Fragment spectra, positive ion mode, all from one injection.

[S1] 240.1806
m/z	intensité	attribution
89.0602	41	C4H9O2+
107.0707	4
133.0860	26
151.0964	6	C6H15O4+ (*OCCOCCOCCO)
171.0101	6
177.1123	7	C8H17O4+ loss of C2H9NO
195.1227	100	C8H19O5+ loss of C2H7N
196.1256	12
217.0162	7
Identity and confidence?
Likely 3,6,9,12-Tetraoxatetradecan-1-ol, CCOCCOCCOCCOCCO (C10H22O5, [M+NH4]+). Class: Organooxygen compounds. Estimated probability 0.72. tR 39 s.
Chance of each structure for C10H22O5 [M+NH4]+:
3,6,9,12-Tetraoxatetradecan-1-ol, CCOCCOCCOCCOCCO (0.72)
other (0.28)

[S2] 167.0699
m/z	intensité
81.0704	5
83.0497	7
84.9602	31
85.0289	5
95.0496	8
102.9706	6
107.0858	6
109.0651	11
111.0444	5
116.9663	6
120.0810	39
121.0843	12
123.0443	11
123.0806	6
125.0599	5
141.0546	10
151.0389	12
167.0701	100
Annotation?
Precursor loses C2H2O to 125.0599, C3H2O3 to 81.0704. Small ions: 151.0389 C8H7O3+, 141.0546 C7H9O3+, 125.0599 C7H9O2+, 123.0443 C7H7O2+, 111.0444 C6H7O2+, 109.0651 C7H9O+, 107.0858 C8H11+, 95.0496 C6H7O+, 85.0289 C4H5O2+, 83.0497 C5H7O+, 81.0704 C6H9+. No formula scored well. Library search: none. tR 39 s.

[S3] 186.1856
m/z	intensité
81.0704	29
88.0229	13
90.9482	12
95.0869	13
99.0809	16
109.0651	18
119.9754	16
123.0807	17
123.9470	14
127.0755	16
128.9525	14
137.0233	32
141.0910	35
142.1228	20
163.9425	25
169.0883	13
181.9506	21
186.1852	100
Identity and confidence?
Likely inorganic or metal-containing ion. A better scan would help confirm this. Estimated probability 0.76. tR 40 s.

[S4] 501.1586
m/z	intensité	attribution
137.0608	1	C8H9O2+
169.0484	1	C6H10NaO4+
206.0580	3	C11H10O4+•
207.0646	2
292.0913	1
292.1687	1
317.0841	20	C11H18NaO9+
318.0928	3
369.1233	4
439.7128	1
501.1577	100	C20H30NaO13+ (precursor)
What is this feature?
Tentatively COc1cc(OC)c(OC2OC(COC3OCC(O)(CO)C3O)C(O)C(O)C2O)c(OC)c1 or a related isomer (C20H30O13, [M+Na]+). Class: Organooxygen compounds. Estimated probability 0.51. tR 41 s.

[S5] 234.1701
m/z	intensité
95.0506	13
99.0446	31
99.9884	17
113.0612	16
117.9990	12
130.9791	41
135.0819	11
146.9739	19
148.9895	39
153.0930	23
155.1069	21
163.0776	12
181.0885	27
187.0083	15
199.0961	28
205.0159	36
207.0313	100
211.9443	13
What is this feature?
Likely formula C11H20O4 ([M+NH4]+, ion C11H24NO4+). Some main peaks are unassigned, so the spectrum may be mixed. tR 42 s.

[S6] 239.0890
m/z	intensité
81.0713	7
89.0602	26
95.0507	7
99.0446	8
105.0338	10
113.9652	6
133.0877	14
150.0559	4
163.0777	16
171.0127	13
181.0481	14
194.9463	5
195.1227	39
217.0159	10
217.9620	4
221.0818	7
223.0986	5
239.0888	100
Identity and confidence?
Composition C10H16NaO5+; not identified further. A better scan would help confirm this. tR 42 s.

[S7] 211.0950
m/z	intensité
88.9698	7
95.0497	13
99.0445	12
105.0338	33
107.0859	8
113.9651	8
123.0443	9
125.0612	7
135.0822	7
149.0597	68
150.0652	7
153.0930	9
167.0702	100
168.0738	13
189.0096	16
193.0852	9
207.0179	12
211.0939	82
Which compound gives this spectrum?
Tentative composition C9H16NaO4+. A better scan would help confirm this. tR 43 s.

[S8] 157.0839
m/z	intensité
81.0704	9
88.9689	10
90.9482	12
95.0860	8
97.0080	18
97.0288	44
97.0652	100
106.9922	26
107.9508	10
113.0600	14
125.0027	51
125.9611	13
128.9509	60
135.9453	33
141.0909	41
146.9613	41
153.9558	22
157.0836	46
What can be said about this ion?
Tentative composition C6H14NaO3+. This spectrum alone may not be enough to confirm it. Some main peaks are unassigned, so the spectrum may be mixed. tR 43 s.

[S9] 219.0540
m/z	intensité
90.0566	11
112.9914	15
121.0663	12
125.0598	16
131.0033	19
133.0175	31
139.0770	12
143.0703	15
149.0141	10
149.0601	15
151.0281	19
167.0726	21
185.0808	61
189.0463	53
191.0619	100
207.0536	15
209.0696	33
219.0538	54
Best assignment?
Reads as iron adduct ion (FeC5H15N4O2+). A better scan would help confirm this. Estimated probability 0.87. tR 43 s.

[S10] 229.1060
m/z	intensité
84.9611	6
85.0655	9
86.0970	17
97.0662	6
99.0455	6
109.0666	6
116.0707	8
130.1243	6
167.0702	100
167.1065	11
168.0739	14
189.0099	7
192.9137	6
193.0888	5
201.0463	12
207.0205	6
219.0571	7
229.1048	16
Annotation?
Small ions: 86.0970 C5H12N+, 85.0655 C5H9O+. Often a marker: 86.0970 (leucine or isoleucine immonium); isomers are possible. No formula scored well. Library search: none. tR 44 s.

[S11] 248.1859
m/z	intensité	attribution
81.0710	13	C6H9+
84.9611	26
85.0661	43
95.0870	27
97.0658	24	C6H9O+
107.0866	14	C8H11+
109.0650	71	C7H9O+
113.0971	13	C7H13O+
124.0871	49
125.0966	48
127.0756	58	C7H11O2+
155.1067	88	C9H15O2+ loss of C3H11NO2
167.1090	81
185.1171	100	C10H17O3+ loss of C2H9NO
186.1230	13
192.9133	24
210.9236	13
215.0932	15
What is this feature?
Likely formula C12H22O4 ([M+NH4]+, ion C12H26NO4+). Estimated probability 0.78. tR 44 s.

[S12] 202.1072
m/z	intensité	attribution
86.0606	84	C4H8NO+
86.0978	24
87.0455	17
97.0653	17	C6H9O+
98.0605	20	C5H8NO+
99.0445	100	C5H7O2+
104.0711	26	C4H10NO2+ loss of C5H6O2
109.0651	51	C7H9O+ loss of C2H7NO3
127.0755	18	C7H11O2+ loss of C2H5NO2
132.1020	34	C6H14NO2+ loss of C3H2O2
139.0755	16	C8H11O2+ loss of CH5NO2
141.0914	16	C8H13O2+ loss of CH3NO2
155.1068	23
156.1383	58
166.0885	16
167.0703	29	C9H11O3+ loss of H2O + NH3
184.0966	41	C9H14NO3+ loss of H2O
184.1361	16
Annotation?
Tentatively 4-(4-oxopentanoylamino)butanoic acid, CC(=O)CCC(=O)NCCCC(=O)O (C9H15NO4, [M+H]+). Estimated probability 0.52. tR 45 s.
Chance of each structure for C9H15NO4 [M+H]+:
4-(4-oxopentanoylamino)butanoic acid, CC(=O)CCC(=O)NCCCC(=O)O (0.52)
other (0.48)

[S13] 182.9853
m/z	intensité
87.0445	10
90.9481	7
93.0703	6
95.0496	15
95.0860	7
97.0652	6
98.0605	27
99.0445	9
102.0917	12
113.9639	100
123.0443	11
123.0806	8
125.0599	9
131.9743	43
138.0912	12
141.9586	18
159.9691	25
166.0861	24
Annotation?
Reads as iron adduct ion (FeC5H7N2O2+). A better scan would help confirm this. Estimated probability 0.92. tR 45 s.

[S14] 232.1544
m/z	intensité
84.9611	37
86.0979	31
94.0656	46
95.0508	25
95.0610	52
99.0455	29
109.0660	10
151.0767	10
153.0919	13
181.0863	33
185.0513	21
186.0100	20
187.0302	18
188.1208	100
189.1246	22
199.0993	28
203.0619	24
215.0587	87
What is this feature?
Tentative composition C11H22NO4+. Some main peaks are unassigned, so the spectrum may be mixed. tR 46 s.

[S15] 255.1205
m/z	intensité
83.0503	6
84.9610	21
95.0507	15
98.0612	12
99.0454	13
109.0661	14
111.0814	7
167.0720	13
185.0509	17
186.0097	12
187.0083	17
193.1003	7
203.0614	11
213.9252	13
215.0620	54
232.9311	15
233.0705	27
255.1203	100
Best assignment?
Tentative composition C11H20NaO5+. This spectrum alone may not be enough to confirm it. Some main peaks are unassigned, so the spectrum may be mixed. tR 46 s.

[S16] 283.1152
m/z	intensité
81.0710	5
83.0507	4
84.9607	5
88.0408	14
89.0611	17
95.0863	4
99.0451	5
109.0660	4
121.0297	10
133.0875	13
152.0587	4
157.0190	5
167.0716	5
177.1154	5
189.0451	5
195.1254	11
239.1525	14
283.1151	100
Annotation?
Tentative composition C12H20NaO6+. This spectrum alone may not be enough to confirm it. tR 47 s.

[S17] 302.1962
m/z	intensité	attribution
81.0713	4
84.0822	4
86.0978	3
89.0247	3
102.0917	100	C5H12NO+
103.0951	8
123.0441	10	C7H7O2+
123.1170	29	C9H15+
124.1221	3
128.1086	4
137.0598	7	C8H9O2+
139.0406	4
147.0460	5
151.0410	26
165.0566	4
181.0519	4
215.0612	6
302.1959	72	C15H28NO5+ (precursor)
Best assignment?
Tentatively CC1(C)CC(OC(=O)CCC(=O)O)CC(C)(C)N1CCO (C15H27NO5, [M+H]+). A better scan would help confirm this. Estimated probability 0.60. tR 47 s.
Chance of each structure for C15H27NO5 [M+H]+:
CC1(C)CC(OC(=O)CCC(=O)O)CC(C)(C)N1CCO (0.60)
CC1(C)CC(O)CC(C)(C)N1CCOC(=O)CCC(=O)O (0.04)
CCON1C(C)(C)CC(OC(=O)CCC(=O)O)CC1(C)C (0.03)
CC(O)N1C(C)(C)CC(OC(=O)CCC(=O)O)CC1(C)C (0.03)
other (0.30)

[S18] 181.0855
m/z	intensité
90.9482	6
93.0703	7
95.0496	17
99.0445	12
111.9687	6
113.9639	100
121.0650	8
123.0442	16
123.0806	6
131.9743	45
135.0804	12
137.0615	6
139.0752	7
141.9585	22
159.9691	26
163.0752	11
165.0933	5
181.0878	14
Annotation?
Tentative composition C10H13O3+. Some main peaks are unassigned, so the spectrum may be mixed. tR 47 s.

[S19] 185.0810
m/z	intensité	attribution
81.0705	86	C6H9+
84.9602	40
95.0861	56	C7H11+ loss of C2H2O4
97.0652	51	C6H9O+ loss of C3H4O3
98.0605	81
99.0819	40
109.0651	95	C7H9O+ loss of C2H4O3
117.9813	47
121.0649	52	C8H9O+ loss of CH2O2 + H2O
125.0599	89	C7H9O2+ loss of C2H4O2
127.0755	48	C7H11O2+ loss of C2H2O2
139.0753	48	C8H11O2+ loss of CH2O2
141.0909	100	C8H13O2+ loss of CO2
149.0598	42	C9H9O2+ loss of 2 H2O
153.0566	63
163.9425	48
166.0862	61
185.0808	42	C9H13O4+ (precursor)
Annotation?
Likely formula C9H12O4 ([M+H]+, ion C9H13O4+). Estimated probability 0.79. tR 48 s.
Chance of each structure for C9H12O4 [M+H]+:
Vanylglycol, COc1cc(C(O)CO)ccc1O (0.15)
other (0.85)

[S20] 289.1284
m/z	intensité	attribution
111.0444	13	C6H7O2+
123.0442	53	C7H7O2+
127.0407	12
127.0771	9
135.0441	50	C8H7O2+
139.0390	85	C7H7O3+
147.0454	7	C9H7O2+
151.0391	23	C8H7O3+
163.0413	11
165.0572	10	C12H7N+•
176.1182	33	C10H14N3+
198.0902	9	C11H10N4+•
212.0742	10
230.0810	57	C13H12NO3+ loss of CH5N3
231.0667	5
231.0880	12	C11H11N4O2+ loss of C3H6O
244.1109	5
289.1289	100	C14H17N4O3+ (precursor)
What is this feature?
Likely formula C14H16N4O3 ([M+H]+, ion C14H17N4O3+). Estimated probability 0.76. tR 48 s.

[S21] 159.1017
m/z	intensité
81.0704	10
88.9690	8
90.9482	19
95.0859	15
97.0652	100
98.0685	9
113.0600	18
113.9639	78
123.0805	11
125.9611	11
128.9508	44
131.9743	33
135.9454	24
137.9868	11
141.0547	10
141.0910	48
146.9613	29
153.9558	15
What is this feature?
Likely formula C8H14O3 ([M+H]+, ion C8H15O3+). Some main peaks are unassigned, so the spectrum may be mixed. tR 49 s.

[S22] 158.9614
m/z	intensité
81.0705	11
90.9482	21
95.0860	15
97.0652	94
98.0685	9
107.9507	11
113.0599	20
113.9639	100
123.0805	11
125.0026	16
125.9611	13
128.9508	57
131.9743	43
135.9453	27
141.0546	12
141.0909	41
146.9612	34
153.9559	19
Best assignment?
Reads as iron adduct ion (FeC3H5NO3+). Estimated probability 0.97. tR 49 s.

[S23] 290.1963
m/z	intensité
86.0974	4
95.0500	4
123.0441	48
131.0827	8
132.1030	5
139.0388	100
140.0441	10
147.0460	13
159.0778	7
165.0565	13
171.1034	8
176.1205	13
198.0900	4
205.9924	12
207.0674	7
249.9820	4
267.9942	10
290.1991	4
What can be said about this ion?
No formula scored well. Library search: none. tR 51 s.

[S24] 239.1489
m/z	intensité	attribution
89.0602	100	C4H9O2+
90.0645	6
95.0504	3
99.0455	3
105.0338	6	C7H5O+
107.0718	3
133.0859	43	C6H13O3+
134.0910	4
151.0984	4
163.0752	9
167.0723	3
177.1145	4
194.9462	4
195.1256	12
223.0988	4
239.1527	10
What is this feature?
Tentatively pentaethylene glycol, OCCOCCOCCOCCOCCO or a related isomer (C10H22O6, [M+H]+). A better scan would help confirm this. Estimated probability 0.54. tR 51 s.
Chance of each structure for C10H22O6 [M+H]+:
pentaethylene glycol, OCCOCCOCCOCCOCCO (0.39)
other (0.61)

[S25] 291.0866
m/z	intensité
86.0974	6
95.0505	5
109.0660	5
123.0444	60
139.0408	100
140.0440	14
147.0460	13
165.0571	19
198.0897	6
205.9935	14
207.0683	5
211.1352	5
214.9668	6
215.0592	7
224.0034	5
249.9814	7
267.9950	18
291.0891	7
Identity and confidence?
Composition C15H15O6+; not identified further. A better scan would help confirm this. Some main peaks are unassigned, so the spectrum may be mixed. tR 52 s.

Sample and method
Listed for the study as a whole: Homo sapiens, environmental samples
Acquired on: Orbitrap (Q-Exactive)
Study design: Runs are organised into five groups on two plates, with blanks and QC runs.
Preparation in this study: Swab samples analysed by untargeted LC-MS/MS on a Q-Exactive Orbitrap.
Material: swab
Repository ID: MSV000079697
